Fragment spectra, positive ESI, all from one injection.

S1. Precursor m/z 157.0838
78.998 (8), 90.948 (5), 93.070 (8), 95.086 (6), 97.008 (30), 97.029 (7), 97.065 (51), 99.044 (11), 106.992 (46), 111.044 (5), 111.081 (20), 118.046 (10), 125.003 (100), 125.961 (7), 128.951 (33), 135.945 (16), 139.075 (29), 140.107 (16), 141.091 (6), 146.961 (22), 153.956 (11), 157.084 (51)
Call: Best ion formula, uncertain: C6H14NaO3+. The call may need more than this one scan. Much of the strong signal is not assigned to this ion. Observed at 55 s.

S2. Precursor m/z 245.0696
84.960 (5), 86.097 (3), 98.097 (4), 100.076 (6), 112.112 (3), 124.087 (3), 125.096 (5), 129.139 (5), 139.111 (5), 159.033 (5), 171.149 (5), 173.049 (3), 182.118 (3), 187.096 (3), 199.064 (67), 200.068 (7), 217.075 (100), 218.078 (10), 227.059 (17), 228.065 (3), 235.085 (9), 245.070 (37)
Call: Reads as metal adduct ion. Estimated probability 0.85. Observed at 57 s.

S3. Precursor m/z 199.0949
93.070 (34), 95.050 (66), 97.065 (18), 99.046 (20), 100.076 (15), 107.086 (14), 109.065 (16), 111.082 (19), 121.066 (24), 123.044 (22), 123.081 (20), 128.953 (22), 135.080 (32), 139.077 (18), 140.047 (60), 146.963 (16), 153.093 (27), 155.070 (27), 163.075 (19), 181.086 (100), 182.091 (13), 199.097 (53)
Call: Mass differences fit H2O to 181.086. Small ions: 123.044 C7H7O2+, 107.086 C8H11+, 97.065 C6H9O+. Observed at 69 s.

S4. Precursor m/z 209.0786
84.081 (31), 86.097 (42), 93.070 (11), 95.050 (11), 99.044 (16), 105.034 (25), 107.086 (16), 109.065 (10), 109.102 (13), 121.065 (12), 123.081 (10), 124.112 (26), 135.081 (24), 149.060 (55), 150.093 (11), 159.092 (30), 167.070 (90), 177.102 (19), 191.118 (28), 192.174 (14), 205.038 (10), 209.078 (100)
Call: Small ions: 109.102 C8H13+, 109.065 C7H9O+, 107.086 C8H11+, 99.044 C5H7O2+, 95.050 C6H7O+, 93.070 C7H9+. Observed at 55 s.

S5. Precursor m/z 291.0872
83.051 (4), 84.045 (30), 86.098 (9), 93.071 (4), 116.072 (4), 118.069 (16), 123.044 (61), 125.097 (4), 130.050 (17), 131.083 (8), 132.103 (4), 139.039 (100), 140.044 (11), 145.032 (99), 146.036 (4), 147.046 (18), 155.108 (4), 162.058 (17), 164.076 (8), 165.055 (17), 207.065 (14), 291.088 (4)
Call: Composition C15H15O6+; not identified further. This scan alone may not settle the call. Much of the strong signal is not assigned to this ion. Observed at 56 s.

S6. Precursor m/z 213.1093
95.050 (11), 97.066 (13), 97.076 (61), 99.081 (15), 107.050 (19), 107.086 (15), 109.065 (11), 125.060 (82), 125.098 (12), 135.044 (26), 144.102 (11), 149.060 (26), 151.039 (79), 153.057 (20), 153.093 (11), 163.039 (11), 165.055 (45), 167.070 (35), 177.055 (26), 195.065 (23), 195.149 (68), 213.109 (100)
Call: Best ion formula, uncertain: C9H18NaO4+. The call may need more than this one scan. Much of the strong signal is not assigned to this ion. Observed at 57 s.

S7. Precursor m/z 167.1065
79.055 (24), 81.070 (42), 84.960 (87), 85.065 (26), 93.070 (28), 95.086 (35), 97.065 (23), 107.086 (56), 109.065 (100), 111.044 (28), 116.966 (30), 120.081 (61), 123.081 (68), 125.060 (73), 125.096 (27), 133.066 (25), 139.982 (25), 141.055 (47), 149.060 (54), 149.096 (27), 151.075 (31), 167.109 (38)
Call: Mass differences fit H2O to 149.096, C3H6 to 125.060, C4H8 to 111.044, C2H4O2 to 107.086. Small ions: 125.060 C7H9O2+, 120.081 C8H10N+, 111.044 C6H7O2+, 109.065 C7H9O+, 107.086 C8H11+, 95.086 C7H11+, 93.070 C7H9+, 81.070 C6H9+. Often a marker: 120.081 (phenylalanine immonium); isomers are possible. Observed at 67 s.

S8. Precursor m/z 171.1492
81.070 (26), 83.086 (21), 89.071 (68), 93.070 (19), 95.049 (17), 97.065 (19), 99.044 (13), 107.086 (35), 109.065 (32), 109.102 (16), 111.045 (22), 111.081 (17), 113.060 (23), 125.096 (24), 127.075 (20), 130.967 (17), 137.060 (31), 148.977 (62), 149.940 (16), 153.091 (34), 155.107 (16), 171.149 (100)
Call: Ion C9H19N2O+, likely [M+H]+ of C9H18N2O; structure open. Observed at 74 s.

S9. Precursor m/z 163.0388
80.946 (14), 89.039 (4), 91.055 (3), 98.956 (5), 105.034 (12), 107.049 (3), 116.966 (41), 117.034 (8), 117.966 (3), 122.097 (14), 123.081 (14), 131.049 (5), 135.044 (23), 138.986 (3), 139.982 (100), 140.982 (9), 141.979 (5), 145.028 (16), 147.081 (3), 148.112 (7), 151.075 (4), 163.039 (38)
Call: Ion C9H7O3+, likely [M+H]+ of C9H6O3; structure open. Much of the strong signal is not assigned to this ion. Observed at 68 s.

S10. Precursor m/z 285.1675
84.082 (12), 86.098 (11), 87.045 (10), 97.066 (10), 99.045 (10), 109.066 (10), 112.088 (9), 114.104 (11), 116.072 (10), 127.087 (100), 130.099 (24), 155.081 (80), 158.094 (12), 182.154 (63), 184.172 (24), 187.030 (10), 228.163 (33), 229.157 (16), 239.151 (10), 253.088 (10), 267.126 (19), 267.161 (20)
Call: Small ions: 127.087 C6H11N2O+. Observed at 69 s.

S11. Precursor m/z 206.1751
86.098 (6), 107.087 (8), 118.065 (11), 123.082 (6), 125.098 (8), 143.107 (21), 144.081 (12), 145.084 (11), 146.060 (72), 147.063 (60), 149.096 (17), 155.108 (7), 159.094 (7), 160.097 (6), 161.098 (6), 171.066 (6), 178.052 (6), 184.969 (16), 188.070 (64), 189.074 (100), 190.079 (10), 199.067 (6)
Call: Best ion formula, uncertain: C10H24NO3+. Much of the strong signal is not assigned to this ion. Observed at 56 s.

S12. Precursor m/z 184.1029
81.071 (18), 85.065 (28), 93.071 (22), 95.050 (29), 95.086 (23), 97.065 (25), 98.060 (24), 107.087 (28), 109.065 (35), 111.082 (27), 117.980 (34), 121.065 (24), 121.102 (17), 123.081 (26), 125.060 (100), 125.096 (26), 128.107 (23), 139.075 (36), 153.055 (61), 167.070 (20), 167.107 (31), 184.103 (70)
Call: No annotation. Observed at 66 s.

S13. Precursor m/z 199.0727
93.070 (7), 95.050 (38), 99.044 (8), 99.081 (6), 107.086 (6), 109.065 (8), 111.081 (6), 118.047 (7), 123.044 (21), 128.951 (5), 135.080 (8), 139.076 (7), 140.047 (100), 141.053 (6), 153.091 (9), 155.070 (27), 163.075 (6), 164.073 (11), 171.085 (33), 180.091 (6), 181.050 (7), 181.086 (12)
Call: Small ions: 155.070 C8H11O3+, 123.044 C7H7O2+, 111.081 C7H11O+, 109.065 C7H9O+, 99.081 C6H11O+, 99.044 C5H7O2+, 95.050 C6H7O+, 93.070 C7H9+. Observed at 60 s.

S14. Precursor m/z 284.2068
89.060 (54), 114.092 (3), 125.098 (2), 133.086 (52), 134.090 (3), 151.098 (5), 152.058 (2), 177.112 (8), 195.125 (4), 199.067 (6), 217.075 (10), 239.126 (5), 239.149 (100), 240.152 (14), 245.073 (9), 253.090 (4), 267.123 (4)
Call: Ion C12H30NO6+, likely [M+NH4]+ of C12H26O6; structure open. This scan alone may not settle the call. Estimated probability 0.72. Observed at 62 s.

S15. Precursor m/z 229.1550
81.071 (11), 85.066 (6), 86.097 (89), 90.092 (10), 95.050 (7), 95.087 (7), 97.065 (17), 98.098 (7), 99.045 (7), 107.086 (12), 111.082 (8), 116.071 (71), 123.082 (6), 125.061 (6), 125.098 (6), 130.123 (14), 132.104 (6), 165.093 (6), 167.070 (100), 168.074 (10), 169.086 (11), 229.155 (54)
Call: Ion C11H21N2O3+, likely [M+H]+ of C11H20N2O3; structure open. Class: Carboxylic acids and derivatives. This scan alone may not settle the call. Estimated probability 0.86. Observed at 56 s.
Candidates for C11H20N2O3 [M+H]+, with the chance of each: Leucylproline, CC(C)CC(N)C(=O)N1CCCC1C(=O)O 0.08; H-Ile-Pro-OH, CCC(C)C(N)C(=O)N1CCCC1C(=O)O 0.03; not listed 0.89

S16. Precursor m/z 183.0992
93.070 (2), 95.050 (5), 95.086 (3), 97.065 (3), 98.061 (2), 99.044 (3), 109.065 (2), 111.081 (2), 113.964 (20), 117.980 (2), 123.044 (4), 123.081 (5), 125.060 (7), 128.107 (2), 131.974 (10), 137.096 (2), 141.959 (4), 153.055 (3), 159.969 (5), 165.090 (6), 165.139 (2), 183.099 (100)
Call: Mass differences fit H2O to 165.090. Small ions: 125.060 C7H9O2+, 123.044 C7H7O2+, 111.081 C7H11O+, 109.065 C7H9O+. Observed at 65 s.

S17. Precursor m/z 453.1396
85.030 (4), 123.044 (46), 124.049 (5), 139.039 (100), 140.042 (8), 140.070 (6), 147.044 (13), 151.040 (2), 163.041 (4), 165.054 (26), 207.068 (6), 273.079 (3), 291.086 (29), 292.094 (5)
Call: [M+H]+ of C21H24O11; a weak lead is Catechin 7-O-glucopyranoside, OCC1OC(Oc2cc(O)c3c(c2)OC(c2ccc(O)c(O)c2)C(O)C3)C(O)C(O)C1O or something close to it. Class: Flavonoids. Estimated probability 0.50. Observed at 60 s.
Candidates for C21H24O11 [M+H]+, with the chance of each: Catechin 7-O-glucopyranoside, OCC1OC(Oc2cc(O)c3c(c2)OC(c2ccc(O)c(O)c2)C(O)C3)C(O)C(O)C1O 0.50; Catechin-5-O-glucoside, OCC1OC(Oc2cc(O)cc3c2CC(O)C(c2ccc(O)c(O)c2)O3)C(O)C(O)C1O 0.17; Catechin 4'-O-glucopyranoside, OCC1OC(Oc2ccc(C3Oc4cc(O)cc(O)c4CC3O)cc2O)C(O)C(O)C1O 0.07; Catechin 3'-glucoside, OCC1OC(Oc2cc(C3Oc4cc(O)cc(O)c4CC3O)ccc2O)C(O)C(O)C1O 0.05; not listed 0.21

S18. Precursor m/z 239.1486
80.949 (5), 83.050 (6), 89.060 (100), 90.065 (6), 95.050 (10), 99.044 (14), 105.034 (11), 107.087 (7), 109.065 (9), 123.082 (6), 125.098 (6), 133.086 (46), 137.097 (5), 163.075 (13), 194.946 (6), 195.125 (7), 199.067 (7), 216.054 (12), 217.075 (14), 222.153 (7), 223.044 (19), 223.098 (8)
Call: [M+H]+ of C10H22O6; best candidate, uncertain: pentaethylene glycol, OCCOCCOCCOCCOCCO. Estimated probability 0.52. Observed at 58 s.
Candidates for C10H22O6 [M+H]+, with the chance of each: pentaethylene glycol, OCCOCCOCCOCCOCCO 0.52; not listed 0.48

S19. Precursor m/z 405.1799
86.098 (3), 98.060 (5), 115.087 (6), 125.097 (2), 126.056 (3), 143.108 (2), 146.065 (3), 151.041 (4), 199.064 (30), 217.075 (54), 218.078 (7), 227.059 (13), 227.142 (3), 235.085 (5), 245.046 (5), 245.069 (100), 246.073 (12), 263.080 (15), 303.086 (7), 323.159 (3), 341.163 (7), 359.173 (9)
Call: Small ions: 115.087 C5H11N2O+, 98.060 C5H8NO+. Observed at 60 s.

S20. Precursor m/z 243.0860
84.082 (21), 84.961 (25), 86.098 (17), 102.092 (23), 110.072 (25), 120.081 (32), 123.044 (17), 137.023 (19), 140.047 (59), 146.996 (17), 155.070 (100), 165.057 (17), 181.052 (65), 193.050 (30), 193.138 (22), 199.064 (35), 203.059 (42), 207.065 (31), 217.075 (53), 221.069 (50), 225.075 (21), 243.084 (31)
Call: Mass differences fit H2O to 225.075, 2 H2O to 207.065. Small ions: 123.044 C7H7O2+, 120.081 C8H10N+. Often a marker: 120.081 (phenylalanine immonium); isomers are possible. Observed at 65 s.

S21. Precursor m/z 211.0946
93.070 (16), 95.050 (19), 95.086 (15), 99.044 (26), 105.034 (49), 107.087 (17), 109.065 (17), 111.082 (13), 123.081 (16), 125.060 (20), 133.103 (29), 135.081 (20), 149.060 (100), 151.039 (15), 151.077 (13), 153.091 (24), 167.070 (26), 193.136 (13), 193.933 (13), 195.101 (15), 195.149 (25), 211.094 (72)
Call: Best ion formula, uncertain: C9H16NaO4+. The call may need more than this one scan. Observed at 68 s.

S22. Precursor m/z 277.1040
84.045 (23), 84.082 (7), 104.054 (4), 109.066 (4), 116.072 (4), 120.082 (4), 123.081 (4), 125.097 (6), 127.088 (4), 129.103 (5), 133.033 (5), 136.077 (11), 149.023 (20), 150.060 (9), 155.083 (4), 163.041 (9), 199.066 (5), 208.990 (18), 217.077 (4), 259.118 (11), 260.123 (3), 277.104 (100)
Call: Best ion formula, uncertain: C10H17N2O7+. The call may need more than this one scan. Observed at 61 s.

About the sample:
Organism: Homo sapiens
MS platform: Q Exactive
Sample metadata: material: skin swab
Data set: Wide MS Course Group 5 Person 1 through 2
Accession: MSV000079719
